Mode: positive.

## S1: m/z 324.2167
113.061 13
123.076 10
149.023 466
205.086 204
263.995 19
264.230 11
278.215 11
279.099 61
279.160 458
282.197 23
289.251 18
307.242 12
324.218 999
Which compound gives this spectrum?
Composition C18H30NO4+; not identified further. A better scan would help confirm this. Retention time: 2.9 min.
Peaks: 149.023 C8H5O3+ | 279.160 C16H23O4+ (loss of C2H7N) | 324.218 precursor

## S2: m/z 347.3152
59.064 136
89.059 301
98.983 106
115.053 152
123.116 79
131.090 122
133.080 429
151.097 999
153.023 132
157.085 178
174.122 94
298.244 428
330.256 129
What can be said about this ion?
Composition C20H43O4+; not identified further. A better scan would help confirm this. Retention time: 2.7 min.

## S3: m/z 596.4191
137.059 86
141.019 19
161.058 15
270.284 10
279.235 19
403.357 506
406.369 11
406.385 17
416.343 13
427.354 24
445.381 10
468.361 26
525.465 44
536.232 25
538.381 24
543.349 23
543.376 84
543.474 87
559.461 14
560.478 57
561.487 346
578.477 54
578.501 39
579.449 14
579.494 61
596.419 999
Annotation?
Tentative composition C33H58NO8+. A better scan would help confirm this. Retention time: 2.7 min.
Peaks: 137.059 C8H9O2+ | 403.357 C27H47O2+ | 543.376 C29H53NO8+• | 596.419 precursor

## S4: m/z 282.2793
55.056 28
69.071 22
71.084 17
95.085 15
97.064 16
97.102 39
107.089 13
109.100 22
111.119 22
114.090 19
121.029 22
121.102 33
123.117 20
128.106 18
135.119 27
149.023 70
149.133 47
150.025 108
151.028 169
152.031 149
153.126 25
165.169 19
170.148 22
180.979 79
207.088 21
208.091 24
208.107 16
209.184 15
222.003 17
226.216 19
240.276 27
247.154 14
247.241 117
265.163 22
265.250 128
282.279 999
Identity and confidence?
Tentative composition C18H36NO+. A better scan would help confirm this. Retention time: 2.8 min.

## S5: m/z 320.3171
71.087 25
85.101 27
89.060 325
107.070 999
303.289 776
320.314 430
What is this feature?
Tentatively 2-(2-tetradecoxyethoxy)ethanol, CCCCCCCCCCCCCCOCCOCCO or a related isomer (C18H38O3, [M+NH4]+). Retention time: 2.8 min.
Peaks: 107.070 C4H11O3+ | 303.289 C18H39O3+ (loss of NH3) | 320.314 precursor
Possible structures for C18H38O3 [M+NH4]+ (probability): 2-(2-tetradecoxyethoxy)ethanol, CCCCCCCCCCCCCCOCCOCCO (62%) | other (38%)

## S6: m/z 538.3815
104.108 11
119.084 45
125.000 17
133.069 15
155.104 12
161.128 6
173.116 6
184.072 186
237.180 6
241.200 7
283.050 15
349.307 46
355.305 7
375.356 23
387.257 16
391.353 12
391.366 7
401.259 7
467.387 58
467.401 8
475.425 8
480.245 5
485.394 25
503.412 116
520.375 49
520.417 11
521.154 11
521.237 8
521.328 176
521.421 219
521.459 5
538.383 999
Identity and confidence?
Low-mass fragments fit 119.084 C9H11+, 104.108 C5H14NO+. Retention time: 2.7 min.

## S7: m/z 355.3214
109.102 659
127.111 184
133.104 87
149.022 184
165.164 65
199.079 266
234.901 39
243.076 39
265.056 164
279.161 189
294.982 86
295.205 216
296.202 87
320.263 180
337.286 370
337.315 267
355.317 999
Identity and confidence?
Tentative composition C22H43O3+. Retention time: 2.7 min.

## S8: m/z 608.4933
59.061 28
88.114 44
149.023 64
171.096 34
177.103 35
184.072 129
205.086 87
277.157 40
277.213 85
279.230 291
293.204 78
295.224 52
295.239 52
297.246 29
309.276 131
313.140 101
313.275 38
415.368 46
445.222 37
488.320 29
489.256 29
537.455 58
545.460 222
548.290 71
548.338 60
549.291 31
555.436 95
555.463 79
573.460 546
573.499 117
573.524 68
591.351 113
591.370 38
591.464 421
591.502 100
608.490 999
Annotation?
Neutral losses: NH3 to 591.464. Low-mass fragments fit 59.061 C2H7N2+. Retention time: 2.9 min.

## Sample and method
Run details: method: positive mode QTOF; run type: pooled QC
Project: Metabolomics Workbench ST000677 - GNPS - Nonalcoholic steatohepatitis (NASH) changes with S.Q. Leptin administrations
